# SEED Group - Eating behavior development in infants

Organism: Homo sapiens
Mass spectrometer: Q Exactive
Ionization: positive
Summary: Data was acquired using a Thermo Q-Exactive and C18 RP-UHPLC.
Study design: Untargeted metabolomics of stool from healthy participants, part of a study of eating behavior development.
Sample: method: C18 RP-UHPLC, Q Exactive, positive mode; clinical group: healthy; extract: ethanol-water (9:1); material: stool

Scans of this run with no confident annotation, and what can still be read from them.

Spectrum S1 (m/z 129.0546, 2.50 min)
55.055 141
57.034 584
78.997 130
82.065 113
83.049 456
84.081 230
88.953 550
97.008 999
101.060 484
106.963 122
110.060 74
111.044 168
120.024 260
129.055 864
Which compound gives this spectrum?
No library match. No formula scored well. Precursor loses H2O to 111.044, CO to 101.060, CH2O2 to 83.049, C2H2O3 to 55.055. Fragments with one fitting formula: 111.044 C6H7O2+, 101.060 C5H9O2+, 83.049 C5H7O+, 57.034 C3H5O+, 55.055 C4H7+.

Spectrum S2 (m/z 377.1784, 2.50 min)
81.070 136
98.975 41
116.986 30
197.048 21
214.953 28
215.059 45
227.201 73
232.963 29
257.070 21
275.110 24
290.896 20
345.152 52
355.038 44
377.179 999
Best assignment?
The ion is C15H30NaO9+. This scan alone may not settle the call.

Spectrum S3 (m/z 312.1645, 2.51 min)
73.029 999 C3H5O2+
89.060 473 C4H9O2+
133.086 357
177.112 53 C8H17O4+
192.911 46
239.149 426 C10H23O6+ loss of C2H3NO2
248.900 88
266.911 58
267.144 66 C11H23O7+ loss of CH3NO
288.927 99
What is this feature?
Likely formula C12H22O8 ([M+NH4]+, ion C12H26NO8+).
Ranked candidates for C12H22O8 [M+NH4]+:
  O=COCCOCCOCCOCCOCCOC=O (in silico), p=14%
  O=C(O)CCOCCOCCOCCOCCC(=O)O, p=7%
  other, p=79%

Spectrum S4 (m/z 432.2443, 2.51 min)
87.044 152 C4H7O2+
89.060 999 C4H9O2+
103.039 89 C4H7O3+
131.070 57 C6H11O3+
133.086 553
177.112 139 C8H17O4+
415.254 71
Which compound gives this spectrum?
Tentative composition C17H38NO11+.
Ranked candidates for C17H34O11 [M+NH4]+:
  O=C(O)OCCOCCOCCOCCOCCOCCOCCOCCO, p=49%
  other, p=51%

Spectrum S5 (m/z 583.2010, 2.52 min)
87.044 113 C4H7O2+
89.060 999 C4H9O2+
109.005 299 C4H6KO+
125.000 407 C4H6KO2+
133.086 528
153.031 305 C6H10KO2+
159.116 87 C12H15+
169.027 59
176.783 67
177.112 100 C8H17O4+
185.117 67
463.252 93
567.280 89
583.201 613 precursor
What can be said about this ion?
Tentative composition C23H36KN4O11+. This ion alone may not settle the call.

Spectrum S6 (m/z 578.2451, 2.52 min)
71.050 68 C4H7O+
72.045 152 C3H6NO+
86.060 84 C4H8NO+
89.060 522 C4H9O2+
117.018 98 C4H5O4+
133.086 291
157.174 59
177.113 63 C8H17O4+
481.262 999 C20H42NaO11+ loss of H3NO3S
482.263 97
Which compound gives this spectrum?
Tentative composition C20H45NNaO14S+. This ion alone may not settle the call.

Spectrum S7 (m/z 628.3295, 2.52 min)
71.049 104 C4H7O+
87.044 120 C4H7O2+
89.060 999 C4H9O2+
109.005 351
133.086 451
135.011 99
135.021 188
153.031 342
177.112 82 C8H17O4+
197.058 158 C11H7N3O+•
611.302 106 C27H43N6O10+ loss of NH3
Best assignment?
Likely formula C27H45N7O10 ([M+H]+, ion C27H46N7O10+). Class: Carboxylic acids and derivatives. This scan alone may not settle the call.

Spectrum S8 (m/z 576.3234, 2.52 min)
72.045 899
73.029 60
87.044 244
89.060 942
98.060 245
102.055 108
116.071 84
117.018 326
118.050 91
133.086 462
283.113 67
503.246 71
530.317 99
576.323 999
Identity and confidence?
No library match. No formula scored well. Precursor loses CH2O2 to 530.317. Fragments with one fitting formula: 118.050 C4H8NO3+, 117.018 C4H5O4+, 116.071 C5H10NO2+, 102.055 C4H8NO2+, 98.060 C5H8NO+, 89.060 C4H9O2+, 87.044 C4H7O2+, 73.029 C3H5O2+, 72.045 C3H6NO+. Commonly read as 89.060 (polyethylene glycol unit), though other structures fit.

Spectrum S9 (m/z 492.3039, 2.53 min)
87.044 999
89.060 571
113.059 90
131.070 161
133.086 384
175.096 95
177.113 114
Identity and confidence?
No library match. Candidate ion formulas, none certain: C24H43N3NaO6+, score 0.13. Fragments with one fitting formula: 131.070 C6H11O3+, 113.059 C6H9O2+, 89.060 C4H9O2+, 87.044 C4H7O2+. Commonly read as 89.060 (polyethylene glycol unit), though other structures fit.

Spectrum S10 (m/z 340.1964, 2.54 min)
87.044 314 C4H7O2+
89.060 419 C4H9O2+
103.039 999 C4H7O3+
103.075 53 C5H11O2+
121.086 49 C5H13O3+
131.070 129 C6H11O3+
133.086 359
147.065 149 C6H11O4+
175.096 56 C8H15O4+
191.091 63 C8H15O5+
207.123 52 C9H19O5+
235.118 76 C10H19O6+
323.170 54 C14H27O8+ loss of NH3
340.197 182 precursor
Annotation?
[M+NH4]+ of C14H26O8; best candidate, uncertain: 1,4,7,10,13,16,19-heptaoxacyclohenicosan-2-one, O=C1COCCOCCOCCOCCOCCOCCO1.
Ranked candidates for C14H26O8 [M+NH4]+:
  1,4,7,10,13,16,19-heptaoxacyclohenicosan-2-one, O=C1COCCOCCOCCOCCOCCOCCO1, p=64%
  other, p=36%

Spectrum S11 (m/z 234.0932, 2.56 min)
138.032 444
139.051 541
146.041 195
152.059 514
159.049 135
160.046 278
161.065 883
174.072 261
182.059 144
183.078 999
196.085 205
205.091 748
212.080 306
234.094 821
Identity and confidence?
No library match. No formula scored well. Precursor loses C2H4O2 to 174.072.

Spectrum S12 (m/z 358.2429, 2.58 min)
59.050 770 C3H7O+
87.044 43 C4H7O2+
89.060 826 C4H9O2+
103.075 999 C5H11O2+ (*CCOCCOC)
133.086 513
147.102 376 C7H15O3+ (*CCOCCOCCOC)
177.112 115 C8H17O4+
341.217 218 C15H33O8+ loss of NH3
Annotation?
[M+NH4]+ of C15H32O8, probably COCCOCCOCCOCCOCCOCCOCCO. Class: Organooxygen compounds.
Ranked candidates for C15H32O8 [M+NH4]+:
  COCCOCCOCCOCCOCCOCCOCCO, p=75%
  other, p=25%

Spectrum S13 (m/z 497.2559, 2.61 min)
479.246 558 C20H40NaO11+ loss of H2O
480.250 59
497.257 999 precursor
Best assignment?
Tentatively OCCOCCOCCOCCOCCOOCCOCCOCCOCCOCCO or a related isomer (C20H42O12, [M+Na]+). Class: Organooxygen compounds. This ion alone may not settle the call.

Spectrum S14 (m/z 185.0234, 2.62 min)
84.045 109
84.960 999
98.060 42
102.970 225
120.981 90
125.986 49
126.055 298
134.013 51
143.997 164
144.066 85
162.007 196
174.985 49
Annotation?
Probably not a sample metabolite as such: calcium adduct ion, CaC5H9N2O3+.

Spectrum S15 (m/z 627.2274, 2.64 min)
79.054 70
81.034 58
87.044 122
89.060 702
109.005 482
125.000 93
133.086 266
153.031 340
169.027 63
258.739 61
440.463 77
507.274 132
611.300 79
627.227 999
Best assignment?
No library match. No formula scored well. Fragments with one fitting formula: 89.060 C4H9O2+, 87.044 C4H7O2+, 81.034 C5H5O+, 79.054 C6H7+. Commonly read as 89.060 (polyethylene glycol unit), though other structures fit.
